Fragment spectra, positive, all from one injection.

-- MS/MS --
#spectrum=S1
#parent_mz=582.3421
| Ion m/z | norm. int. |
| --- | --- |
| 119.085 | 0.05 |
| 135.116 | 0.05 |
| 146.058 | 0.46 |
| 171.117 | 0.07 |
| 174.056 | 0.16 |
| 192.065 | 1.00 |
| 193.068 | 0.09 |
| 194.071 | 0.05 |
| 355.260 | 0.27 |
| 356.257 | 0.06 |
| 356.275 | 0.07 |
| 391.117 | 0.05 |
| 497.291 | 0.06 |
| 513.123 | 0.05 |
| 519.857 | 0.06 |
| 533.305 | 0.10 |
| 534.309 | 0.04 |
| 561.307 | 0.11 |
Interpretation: C34H48NO7+; most likely C34H47NO7 as [M+H]+. No structure assigned. This scan alone may not settle the call. Estimated probability 0.87. RT = 6.7 min.
Structure candidates for C34H47NO7 [M+H]+, most likely first: CC(CCC(=O)O)C1CCC2C3C(O)CC4CC(OC(=O)CC5C(=O)Nc6ccccc65)CCC4(C)C3CC(O)C12C (in silico) (0.18) | not listed (0.82)
Peak formulas, by exact mass: m/z 119.085 C9H11+ | m/z 135.116 C10H15+ | m/z 171.117 C13H15+ | m/z 192.065 C10H10NO3+ | m/z 355.260 C24H35O2+ | m/z 356.257 C23H34NO2+

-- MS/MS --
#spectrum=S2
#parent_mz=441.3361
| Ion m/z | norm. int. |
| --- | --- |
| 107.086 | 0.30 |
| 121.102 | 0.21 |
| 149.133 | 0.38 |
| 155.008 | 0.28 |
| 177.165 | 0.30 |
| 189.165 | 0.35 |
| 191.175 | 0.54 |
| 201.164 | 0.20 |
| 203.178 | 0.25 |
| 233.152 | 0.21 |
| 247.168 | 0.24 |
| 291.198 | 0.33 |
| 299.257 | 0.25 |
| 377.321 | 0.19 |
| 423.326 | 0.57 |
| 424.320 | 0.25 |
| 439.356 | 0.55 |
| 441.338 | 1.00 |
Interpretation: Ion formula C29H45O3+; adduct and structure open. RT = 6.7 min

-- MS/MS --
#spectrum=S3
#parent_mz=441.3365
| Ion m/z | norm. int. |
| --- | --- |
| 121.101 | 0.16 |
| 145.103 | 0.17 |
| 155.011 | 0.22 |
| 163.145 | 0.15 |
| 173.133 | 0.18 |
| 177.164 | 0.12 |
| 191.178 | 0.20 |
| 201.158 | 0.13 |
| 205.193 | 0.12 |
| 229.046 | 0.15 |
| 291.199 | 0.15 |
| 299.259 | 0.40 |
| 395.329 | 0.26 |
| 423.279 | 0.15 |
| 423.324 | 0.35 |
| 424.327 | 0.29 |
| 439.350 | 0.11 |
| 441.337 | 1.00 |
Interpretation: Ion formula C29H45O3+; adduct and structure open. RT = 6.7 min

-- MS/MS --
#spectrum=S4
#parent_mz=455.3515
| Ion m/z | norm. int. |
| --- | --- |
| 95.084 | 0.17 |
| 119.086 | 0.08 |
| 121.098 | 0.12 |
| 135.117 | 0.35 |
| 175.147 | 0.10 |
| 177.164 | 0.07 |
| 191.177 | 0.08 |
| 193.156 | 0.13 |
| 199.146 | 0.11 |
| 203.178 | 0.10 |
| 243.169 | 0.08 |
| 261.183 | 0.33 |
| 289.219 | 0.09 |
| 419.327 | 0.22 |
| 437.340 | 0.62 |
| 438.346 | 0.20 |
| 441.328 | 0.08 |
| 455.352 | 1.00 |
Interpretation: C30H47O3+; most likely C30H46O3 as [M+H]+. No structure assigned. Class: Prenol lipids. Estimated probability 0.72. RT = 6.8 min.
Peak formulas, by exact mass: m/z 95.084 C7H11+ | m/z 119.086 C9H11+ | m/z 135.117 C10H15+ | m/z 175.147 C13H19+ | m/z 177.164 C13H21+ | m/z 199.146 C15H19+ | m/z 203.178 C15H23+ | m/z 261.183 C17H25O2+ | m/z 419.327 C30H43O+ (loss of 2 H2O) | m/z 437.340 C30H45O2+ (loss of H2O) | m/z 455.352 C30H47O3+ (precursor)

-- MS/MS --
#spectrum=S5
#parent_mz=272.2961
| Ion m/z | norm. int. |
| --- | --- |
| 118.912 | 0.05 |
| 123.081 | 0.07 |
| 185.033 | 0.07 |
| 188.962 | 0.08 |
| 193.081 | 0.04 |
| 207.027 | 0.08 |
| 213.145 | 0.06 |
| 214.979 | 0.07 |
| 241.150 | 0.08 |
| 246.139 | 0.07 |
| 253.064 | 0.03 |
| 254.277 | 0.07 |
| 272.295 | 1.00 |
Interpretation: Ion formula probably C17H38NO+. This scan alone may not settle the call. RT = 6.8 min

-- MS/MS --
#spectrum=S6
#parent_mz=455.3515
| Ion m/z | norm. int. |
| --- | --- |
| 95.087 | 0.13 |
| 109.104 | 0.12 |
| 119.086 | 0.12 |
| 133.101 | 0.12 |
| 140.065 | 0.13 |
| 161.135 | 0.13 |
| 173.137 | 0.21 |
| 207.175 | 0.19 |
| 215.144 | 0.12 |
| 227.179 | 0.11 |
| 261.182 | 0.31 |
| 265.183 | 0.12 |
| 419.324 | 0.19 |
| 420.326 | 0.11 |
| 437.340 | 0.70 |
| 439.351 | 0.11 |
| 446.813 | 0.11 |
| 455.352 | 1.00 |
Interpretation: Ion formula C30H47O3+; adduct and structure open. RT = 6.8 min

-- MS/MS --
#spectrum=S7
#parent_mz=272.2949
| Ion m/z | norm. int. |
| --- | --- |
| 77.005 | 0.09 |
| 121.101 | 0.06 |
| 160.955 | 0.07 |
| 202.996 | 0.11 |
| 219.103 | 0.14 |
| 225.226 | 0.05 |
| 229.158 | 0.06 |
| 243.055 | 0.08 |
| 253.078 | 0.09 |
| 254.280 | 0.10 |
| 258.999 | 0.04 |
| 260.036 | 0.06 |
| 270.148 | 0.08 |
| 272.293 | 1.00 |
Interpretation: Ion formula probably C17H38NO+. This scan alone may not settle the call. RT = 6.8 min

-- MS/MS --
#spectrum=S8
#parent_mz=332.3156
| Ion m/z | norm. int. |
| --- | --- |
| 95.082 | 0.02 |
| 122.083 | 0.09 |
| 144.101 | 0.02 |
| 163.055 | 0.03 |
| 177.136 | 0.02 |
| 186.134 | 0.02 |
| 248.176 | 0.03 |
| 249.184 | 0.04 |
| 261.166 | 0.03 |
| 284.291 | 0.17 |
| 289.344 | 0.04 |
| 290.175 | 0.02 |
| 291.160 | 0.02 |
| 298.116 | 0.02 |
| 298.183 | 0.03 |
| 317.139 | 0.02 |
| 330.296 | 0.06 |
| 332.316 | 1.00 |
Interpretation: Ion formula probably C19H42NO3+. RT = 6.9 min

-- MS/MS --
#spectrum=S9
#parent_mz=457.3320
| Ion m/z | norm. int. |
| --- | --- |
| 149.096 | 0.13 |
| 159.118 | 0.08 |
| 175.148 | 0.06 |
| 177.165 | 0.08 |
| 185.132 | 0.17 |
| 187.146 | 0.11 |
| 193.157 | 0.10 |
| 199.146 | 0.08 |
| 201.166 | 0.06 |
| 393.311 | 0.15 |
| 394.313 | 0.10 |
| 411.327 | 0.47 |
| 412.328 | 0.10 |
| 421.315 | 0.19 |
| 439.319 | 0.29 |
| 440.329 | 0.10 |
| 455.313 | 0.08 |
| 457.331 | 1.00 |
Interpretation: C29H45O4+; most likely C29H44O4 as [M+H]+. No structure assigned. Estimated probability 0.78. RT = 6.9 min.
Peak formulas, by exact mass: m/z 149.096 C10H13O+ | m/z 159.118 C12H15+ | m/z 175.148 C13H19+ | m/z 185.132 C14H17+ | m/z 193.157 C13H21O+ | m/z 199.146 C15H19+ | m/z 411.327 C28H43O2+ (loss of CH2O2) | m/z 439.319 C29H43O3+ (loss of H2O) | m/z 457.331 C29H45O4+ (precursor)

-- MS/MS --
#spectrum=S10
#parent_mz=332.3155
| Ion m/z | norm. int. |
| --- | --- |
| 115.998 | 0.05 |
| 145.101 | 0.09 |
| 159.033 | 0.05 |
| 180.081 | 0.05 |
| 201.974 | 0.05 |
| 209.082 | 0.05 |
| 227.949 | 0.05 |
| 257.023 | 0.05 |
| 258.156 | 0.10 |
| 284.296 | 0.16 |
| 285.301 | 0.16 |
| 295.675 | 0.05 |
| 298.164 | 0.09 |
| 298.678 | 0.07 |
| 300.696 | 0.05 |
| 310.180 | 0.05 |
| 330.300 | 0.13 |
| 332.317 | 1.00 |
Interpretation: Ion formula probably C19H42NO3+. RT = 6.9 min

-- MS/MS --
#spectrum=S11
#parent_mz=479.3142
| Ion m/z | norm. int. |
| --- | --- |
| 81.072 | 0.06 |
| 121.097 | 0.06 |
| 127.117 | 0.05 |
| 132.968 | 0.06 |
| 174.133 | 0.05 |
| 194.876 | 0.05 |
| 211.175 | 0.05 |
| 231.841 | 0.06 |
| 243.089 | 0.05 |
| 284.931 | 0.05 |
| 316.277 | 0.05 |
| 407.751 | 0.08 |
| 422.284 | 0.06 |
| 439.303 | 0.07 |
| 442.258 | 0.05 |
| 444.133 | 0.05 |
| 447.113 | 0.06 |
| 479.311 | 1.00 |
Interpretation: Ion formula C29H44NaO4+; adduct and structure open. Another ion of the same compound would help confirm this. RT = 6.9 min

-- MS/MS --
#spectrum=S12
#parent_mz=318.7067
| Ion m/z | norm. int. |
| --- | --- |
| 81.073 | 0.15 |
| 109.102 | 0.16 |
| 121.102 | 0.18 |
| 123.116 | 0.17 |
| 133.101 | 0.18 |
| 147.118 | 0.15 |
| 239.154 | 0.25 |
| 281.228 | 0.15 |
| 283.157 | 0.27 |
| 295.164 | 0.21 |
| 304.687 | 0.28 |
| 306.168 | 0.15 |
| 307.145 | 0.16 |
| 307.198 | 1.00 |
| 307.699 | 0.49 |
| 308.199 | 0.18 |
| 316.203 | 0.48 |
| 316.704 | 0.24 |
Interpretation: Low-mass fragments fit 109.102 C8H13+. No formula scored well. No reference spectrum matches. RT = 7.0 min

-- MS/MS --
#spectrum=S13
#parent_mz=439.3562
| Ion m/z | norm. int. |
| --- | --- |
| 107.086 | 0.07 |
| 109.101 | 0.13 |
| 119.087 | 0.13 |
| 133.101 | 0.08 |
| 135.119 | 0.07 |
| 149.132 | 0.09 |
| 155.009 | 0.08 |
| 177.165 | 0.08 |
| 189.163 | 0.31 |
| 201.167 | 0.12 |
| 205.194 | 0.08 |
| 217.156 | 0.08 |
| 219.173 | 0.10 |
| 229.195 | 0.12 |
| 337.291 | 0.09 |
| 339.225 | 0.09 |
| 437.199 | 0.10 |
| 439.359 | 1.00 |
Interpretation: Ion formula C30H47O2+; adduct and structure open. RT = 7.0 min

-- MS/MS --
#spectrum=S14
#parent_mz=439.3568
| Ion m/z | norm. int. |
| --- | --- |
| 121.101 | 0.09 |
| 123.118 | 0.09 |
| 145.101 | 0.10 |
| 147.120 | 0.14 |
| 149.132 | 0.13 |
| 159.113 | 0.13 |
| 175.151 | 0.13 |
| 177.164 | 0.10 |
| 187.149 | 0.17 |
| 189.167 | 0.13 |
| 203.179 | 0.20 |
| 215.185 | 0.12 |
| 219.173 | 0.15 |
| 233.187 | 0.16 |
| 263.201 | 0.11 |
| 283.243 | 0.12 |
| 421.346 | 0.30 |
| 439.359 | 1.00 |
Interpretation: Ion formula C30H47O2+; adduct and structure open. RT = 7.0 min

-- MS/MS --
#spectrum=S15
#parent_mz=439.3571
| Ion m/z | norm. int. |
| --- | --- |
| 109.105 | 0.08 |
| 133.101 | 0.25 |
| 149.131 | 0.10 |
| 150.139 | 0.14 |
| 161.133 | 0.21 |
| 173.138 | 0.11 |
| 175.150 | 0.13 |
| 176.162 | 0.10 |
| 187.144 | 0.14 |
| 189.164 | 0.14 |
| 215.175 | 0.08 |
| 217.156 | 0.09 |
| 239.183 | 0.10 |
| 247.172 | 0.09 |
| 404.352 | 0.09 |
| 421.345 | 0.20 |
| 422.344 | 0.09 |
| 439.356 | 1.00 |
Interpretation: Ion formula C30H47O2+; adduct and structure open. RT = 7.0 min

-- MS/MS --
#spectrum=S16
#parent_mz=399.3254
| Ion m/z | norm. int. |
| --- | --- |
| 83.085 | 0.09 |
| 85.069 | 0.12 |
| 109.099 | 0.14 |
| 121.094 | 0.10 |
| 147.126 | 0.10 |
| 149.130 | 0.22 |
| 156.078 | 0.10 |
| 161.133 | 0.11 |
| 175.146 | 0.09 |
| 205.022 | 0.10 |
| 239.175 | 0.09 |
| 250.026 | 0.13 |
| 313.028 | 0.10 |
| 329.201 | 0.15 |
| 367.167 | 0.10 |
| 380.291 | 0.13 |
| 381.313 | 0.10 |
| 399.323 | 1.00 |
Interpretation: Ion formula probably C27H43O2+. RT = 7.0 min

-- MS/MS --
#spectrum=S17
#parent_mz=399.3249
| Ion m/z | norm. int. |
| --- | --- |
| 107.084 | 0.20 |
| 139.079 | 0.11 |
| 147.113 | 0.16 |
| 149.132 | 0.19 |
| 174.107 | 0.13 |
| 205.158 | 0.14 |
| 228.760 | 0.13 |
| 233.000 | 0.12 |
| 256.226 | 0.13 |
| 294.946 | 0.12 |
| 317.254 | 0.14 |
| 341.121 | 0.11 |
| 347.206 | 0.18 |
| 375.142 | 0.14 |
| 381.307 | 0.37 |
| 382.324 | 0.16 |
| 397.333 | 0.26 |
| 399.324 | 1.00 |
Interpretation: Ion formula probably C27H43O2+. Much of the strong signal is not assigned to this ion. RT = 7.0 min

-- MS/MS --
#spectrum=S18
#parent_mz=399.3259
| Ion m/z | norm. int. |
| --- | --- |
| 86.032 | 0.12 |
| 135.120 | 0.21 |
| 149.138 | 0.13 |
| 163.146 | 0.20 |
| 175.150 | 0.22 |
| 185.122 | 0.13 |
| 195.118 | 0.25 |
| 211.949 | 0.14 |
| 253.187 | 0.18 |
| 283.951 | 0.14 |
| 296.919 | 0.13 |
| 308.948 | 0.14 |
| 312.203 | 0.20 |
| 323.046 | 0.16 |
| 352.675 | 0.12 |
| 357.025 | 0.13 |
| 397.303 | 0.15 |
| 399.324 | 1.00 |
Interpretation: Ion formula probably C27H43O2+. Much of the strong signal is not assigned to this ion. RT = 7.0 min

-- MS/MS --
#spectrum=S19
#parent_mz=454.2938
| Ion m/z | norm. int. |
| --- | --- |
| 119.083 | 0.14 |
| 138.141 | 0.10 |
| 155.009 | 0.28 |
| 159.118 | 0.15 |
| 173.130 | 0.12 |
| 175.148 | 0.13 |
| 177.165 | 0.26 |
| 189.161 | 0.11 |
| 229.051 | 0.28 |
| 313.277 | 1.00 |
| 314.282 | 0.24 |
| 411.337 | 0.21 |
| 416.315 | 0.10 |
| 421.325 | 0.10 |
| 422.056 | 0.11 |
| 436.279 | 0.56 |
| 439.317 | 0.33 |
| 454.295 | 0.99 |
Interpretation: Ion formula probably C21H45NO7P+. RT = 7.2 min

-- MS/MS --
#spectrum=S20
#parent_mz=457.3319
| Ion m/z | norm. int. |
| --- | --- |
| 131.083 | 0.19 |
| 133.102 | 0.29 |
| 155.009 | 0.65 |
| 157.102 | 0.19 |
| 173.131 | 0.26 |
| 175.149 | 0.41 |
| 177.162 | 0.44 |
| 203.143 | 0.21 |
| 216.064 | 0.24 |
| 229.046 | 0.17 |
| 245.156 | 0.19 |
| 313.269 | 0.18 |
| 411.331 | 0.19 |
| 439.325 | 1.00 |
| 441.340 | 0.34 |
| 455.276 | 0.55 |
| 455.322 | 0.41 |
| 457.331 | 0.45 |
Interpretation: Ion formula probably C29H45O4+. RT = 7.2 min

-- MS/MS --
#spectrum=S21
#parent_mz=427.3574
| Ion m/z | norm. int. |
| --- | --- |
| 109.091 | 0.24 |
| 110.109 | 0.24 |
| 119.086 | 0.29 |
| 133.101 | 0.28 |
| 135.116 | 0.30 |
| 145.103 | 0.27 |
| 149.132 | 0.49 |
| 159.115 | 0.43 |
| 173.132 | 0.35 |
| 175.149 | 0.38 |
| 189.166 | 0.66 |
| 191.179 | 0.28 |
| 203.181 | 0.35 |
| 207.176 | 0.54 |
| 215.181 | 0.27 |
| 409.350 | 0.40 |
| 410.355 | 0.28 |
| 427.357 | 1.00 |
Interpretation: Ion formula C29H47O2+; adduct and structure open. This scan alone may not settle the call. RT = 7.3 min

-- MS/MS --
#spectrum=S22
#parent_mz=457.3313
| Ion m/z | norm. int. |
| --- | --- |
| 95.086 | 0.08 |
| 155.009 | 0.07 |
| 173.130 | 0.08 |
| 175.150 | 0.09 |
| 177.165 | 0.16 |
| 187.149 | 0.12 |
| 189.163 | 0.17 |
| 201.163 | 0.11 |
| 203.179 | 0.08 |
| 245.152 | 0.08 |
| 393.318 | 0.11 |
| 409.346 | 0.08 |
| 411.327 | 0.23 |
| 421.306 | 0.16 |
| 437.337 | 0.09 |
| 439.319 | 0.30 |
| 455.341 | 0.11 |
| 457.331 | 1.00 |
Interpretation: C29H45O4+; most likely C29H44O4 as [M+H]+. No structure assigned. Estimated probability 0.76. RT = 7.3 min.
Peak formulas, by exact mass: m/z 95.086 C7H11+ | m/z 187.149 C14H19+ | m/z 189.163 C14H21+ | m/z 201.163 C15H21+ | m/z 203.179 C15H23+ | m/z 245.152 C16H21O2+ | m/z 411.327 C28H43O2+ (loss of CH2O2) | m/z 421.306 C29H41O2+ (loss of 2 H2O) | m/z 439.319 C29H43O3+ (loss of H2O) | m/z 457.331 C29H45O4+ (precursor)

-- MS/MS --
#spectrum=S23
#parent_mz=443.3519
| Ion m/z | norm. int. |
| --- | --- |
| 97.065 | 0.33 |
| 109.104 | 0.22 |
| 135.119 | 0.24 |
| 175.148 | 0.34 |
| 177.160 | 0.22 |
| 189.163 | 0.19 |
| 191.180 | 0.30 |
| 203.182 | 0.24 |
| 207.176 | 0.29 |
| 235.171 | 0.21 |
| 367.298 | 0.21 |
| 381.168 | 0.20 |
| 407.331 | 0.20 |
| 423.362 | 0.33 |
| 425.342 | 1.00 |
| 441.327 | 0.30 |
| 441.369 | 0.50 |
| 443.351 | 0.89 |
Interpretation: Ion formula C29H47O3+; adduct and structure open. Much of the strong signal is not assigned to this ion. RT = 7.3 min

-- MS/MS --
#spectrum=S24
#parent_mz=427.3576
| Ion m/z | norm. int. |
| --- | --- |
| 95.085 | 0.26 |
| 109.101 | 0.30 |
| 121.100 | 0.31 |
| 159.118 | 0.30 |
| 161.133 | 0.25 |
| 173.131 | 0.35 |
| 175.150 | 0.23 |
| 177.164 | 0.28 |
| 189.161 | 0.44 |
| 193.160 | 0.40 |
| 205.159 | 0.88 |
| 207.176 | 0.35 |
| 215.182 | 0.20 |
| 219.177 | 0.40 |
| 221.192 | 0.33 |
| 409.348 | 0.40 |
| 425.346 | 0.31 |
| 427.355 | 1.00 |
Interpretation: C29H47O2+; most likely C29H46O2 as [M+H]+. No structure assigned. RT = 7.3 min

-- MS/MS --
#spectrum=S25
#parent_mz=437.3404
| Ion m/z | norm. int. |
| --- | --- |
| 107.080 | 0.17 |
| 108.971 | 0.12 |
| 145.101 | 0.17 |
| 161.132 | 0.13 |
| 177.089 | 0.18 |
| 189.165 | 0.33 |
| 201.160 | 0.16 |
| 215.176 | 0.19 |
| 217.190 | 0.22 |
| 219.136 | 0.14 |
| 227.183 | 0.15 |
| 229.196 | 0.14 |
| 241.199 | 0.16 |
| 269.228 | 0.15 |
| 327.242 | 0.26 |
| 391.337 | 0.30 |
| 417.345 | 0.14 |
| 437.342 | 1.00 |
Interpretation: Ion formula probably C30H45O2+. RT = 7.3 min

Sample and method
Sample origin: Mus musculus
Acquired on: maXis
Material: cecum
Study: CalTech murine model autism study
